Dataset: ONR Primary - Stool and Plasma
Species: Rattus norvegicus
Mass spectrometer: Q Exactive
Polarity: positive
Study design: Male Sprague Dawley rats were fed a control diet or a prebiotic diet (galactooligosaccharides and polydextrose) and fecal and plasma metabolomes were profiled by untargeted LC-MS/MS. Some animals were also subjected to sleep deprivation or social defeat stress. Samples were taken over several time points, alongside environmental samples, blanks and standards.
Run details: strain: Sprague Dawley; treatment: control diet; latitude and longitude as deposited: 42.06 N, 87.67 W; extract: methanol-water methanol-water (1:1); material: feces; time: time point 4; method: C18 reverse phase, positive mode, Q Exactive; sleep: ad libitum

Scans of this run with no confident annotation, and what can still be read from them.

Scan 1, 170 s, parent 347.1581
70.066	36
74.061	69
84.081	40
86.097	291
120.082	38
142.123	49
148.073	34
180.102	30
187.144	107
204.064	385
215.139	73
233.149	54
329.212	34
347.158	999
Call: Low-mass fragments fit 142.123 C8H16NO+, 120.082 C8H10N+, 86.097 C5H12N+, 84.081 C5H10N+, 74.061 C3H8NO+. No confident formula. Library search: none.

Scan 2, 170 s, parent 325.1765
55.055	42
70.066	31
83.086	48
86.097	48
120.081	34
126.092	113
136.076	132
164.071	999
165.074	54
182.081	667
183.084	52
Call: Low-mass fragments fit 136.076 C8H10NO+, 126.092 C7H12NO+. Ranked ion formulas (unconfirmed): C16H25N2O5+ (score 0.16, explains 68%). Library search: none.

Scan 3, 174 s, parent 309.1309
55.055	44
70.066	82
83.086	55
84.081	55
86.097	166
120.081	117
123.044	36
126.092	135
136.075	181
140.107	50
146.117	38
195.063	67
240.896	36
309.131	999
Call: Low-mass fragments fit 126.092 C7H12NO+, 123.044 C7H7O2+, 120.081 C8H10N+, 86.097 C5H12N+, 84.081 C5H10N+, 70.066 C4H8N+. No confident formula. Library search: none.

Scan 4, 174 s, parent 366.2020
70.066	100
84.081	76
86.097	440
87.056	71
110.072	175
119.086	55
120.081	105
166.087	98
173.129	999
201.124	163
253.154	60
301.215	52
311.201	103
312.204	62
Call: [M+H]+ of C18H27N3O5; a weak lead is Ser-Leu-Phe, CC(C)CC(NC(=O)C(N)CO)C(=O)NC(Cc1ccccc1)C(=O)O or something close to it. Class: Polypeptides. (p = 0.52).
Structure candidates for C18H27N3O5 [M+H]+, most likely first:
Ser-Leu-Phe, CC(C)CC(NC(=O)C(N)CO)C(=O)NC(Cc1ccccc1)C(=O)O: 26%
Ser-Ile-Phe, CCC(C)C(NC(=O)C(N)CO)C(=O)NC(Cc1ccccc1)C(=O)O: 7%
something else: 67%
Annotated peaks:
m/z 201.124 C9H17N2O3+
m/z 173.129 C8H17N2O2+
m/z 166.087 C9H12NO2+
m/z 120.081 C8H10N+
m/z 119.086 C9H11+
m/z 110.072 C5H8N3+
m/z 87.056 C3H7N2O+
m/z 86.097 C5H12N+
m/z 84.081 C5H10N+
m/z 70.066 C4H8N+

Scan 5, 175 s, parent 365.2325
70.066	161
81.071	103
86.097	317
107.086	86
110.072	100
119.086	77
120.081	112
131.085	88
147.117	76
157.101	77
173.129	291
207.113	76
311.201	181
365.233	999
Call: Mass differences fit 3 H2O to 311.201. Low-mass fragments fit 173.129 C8H17N2O2+, 157.101 C12H13+, 147.117 C11H15+, 131.085 C10H11+, 120.081 C8H10N+, 119.086 C9H11+, 110.072 C5H8N3+, 107.086 C8H11+, 86.097 C5H12N+, 81.071 C6H9+. No confident formula. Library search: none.

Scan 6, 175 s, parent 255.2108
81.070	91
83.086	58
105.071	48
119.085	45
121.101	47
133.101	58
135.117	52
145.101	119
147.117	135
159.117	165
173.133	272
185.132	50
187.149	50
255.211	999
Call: Mass differences fit C5H8 to 187.149. Low-mass fragments fit 173.133 C13H17+, 159.117 C12H15+, 147.117 C11H15+, 145.101 C11H13+, 135.117 C10H15+, 133.101 C10H13+, 121.101 C9H13+, 119.085 C9H11+, 83.086 C6H11+, 81.070 C6H9+. No confident formula. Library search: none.

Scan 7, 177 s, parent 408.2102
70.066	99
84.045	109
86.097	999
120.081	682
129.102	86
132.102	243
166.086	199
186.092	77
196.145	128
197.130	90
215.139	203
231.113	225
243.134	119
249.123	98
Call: Ion formula probably C18H31N3NaO6+. Another ion of the same compound would help confirm this. (p = 0.74).
Annotated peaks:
m/z 243.134 C11H19N2O4+
m/z 215.139 C10H19N2O3+
m/z 196.145 C10H18N3O+
m/z 186.092 C12H12NO+
m/z 166.086 C9H12NO2+
m/z 132.102 C6H14NO2+
m/z 129.102 C6H13N2O+
m/z 120.081 C8H10N+
m/z 86.097 C5H12N+
m/z 84.045 C4H6NO+
m/z 70.066 C4H8N+

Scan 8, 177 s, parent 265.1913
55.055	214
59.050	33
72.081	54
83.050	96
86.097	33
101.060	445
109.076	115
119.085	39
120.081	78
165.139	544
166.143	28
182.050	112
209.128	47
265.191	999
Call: Ion formula probably C15H25N2O2+. (p = 0.63).
Annotated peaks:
m/z 265.191 C15H25N2O2+ precursor
m/z 209.128 C11H17N2O2+
m/z 165.139 C10H17N2+
m/z 120.081 C8H10N+
m/z 119.085 C9H11+
m/z 109.076 C6H9N2+
m/z 101.060 C5H9O2+
m/z 86.097 C5H12N+
m/z 83.050 C5H7O+
m/z 72.081 C4H10N+
m/z 59.050 C3H7O+
m/z 55.055 C4H7+
